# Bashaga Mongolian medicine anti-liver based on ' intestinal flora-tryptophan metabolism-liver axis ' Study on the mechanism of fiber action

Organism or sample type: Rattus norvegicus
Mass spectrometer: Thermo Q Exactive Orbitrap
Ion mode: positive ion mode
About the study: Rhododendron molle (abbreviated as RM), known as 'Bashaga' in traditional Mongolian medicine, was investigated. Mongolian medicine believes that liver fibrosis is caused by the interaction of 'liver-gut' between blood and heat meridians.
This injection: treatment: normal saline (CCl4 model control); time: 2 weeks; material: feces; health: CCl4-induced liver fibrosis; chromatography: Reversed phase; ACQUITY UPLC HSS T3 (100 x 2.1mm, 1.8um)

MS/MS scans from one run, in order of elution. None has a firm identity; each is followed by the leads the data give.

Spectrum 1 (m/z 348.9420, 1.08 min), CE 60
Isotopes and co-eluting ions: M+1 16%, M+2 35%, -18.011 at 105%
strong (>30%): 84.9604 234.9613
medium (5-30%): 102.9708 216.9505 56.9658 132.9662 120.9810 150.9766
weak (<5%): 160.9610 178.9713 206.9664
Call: Reads as inorganic or metal-containing ion. (p = 0.80)

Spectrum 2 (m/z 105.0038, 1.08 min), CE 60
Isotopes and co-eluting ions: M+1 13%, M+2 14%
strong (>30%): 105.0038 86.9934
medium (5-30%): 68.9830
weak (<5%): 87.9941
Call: Mass differences fit H2O to 86.9934, 2 H2O to 68.9830.

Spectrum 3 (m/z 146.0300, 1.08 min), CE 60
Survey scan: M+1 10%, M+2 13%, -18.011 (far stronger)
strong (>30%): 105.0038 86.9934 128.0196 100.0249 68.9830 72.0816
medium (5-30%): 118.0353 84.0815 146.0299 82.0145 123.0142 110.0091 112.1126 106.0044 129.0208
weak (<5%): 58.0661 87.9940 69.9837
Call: Probably not a sample metabolite as such: magnesium adduct ion, MgC3H8NO4+. (p = 0.64)

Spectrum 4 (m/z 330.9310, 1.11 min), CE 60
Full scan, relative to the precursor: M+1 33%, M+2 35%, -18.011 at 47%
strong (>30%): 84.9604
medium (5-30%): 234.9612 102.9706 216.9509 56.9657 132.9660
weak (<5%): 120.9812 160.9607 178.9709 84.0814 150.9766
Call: Reads as inorganic or metal-containing ion. (p = 0.80)

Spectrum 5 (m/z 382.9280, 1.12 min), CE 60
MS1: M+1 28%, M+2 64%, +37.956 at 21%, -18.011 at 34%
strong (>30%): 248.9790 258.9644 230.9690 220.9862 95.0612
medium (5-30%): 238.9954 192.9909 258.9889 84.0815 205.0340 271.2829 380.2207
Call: Reads as inorganic or metal-containing ion. (p = 0.80)

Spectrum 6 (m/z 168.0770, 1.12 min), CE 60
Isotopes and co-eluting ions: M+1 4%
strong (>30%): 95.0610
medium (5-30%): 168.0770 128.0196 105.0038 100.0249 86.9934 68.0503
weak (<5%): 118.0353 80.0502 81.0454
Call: Peaks explained: 95.0610 C5H7N2+, 68.0503 C4H6N+. [M+H]+ of C7H9N3O2, probably Spinacine, O=C(O)C1Cc2[nH]cnc2CN1. Class: Carboxylic acids and derivatives. (p = 0.83).
Chance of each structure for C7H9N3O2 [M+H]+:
0.83 Spinacine, O=C(O)C1Cc2[nH]cnc2CN1
0.03 1,2,3,5-tetrahydropyrazolo[1,5-a]pyrazine-2-carboxylic acid, O=C(O)C1CC2=CNC=CN2N1
0.14 something else

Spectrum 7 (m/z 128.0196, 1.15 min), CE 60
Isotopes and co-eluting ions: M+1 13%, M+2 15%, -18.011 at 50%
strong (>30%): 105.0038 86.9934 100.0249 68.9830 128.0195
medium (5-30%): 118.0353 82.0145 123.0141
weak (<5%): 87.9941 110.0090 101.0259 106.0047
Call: Probably not a sample metabolite as such: magnesium adduct ion, MgC3H6NO3+. (p = 0.73)

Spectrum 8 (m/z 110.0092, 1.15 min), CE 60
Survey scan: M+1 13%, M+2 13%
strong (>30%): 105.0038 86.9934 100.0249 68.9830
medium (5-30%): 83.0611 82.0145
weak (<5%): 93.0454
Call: Probably not a sample metabolite as such: magnesium adduct ion, MgC3H4NO2+. (p = 0.96)
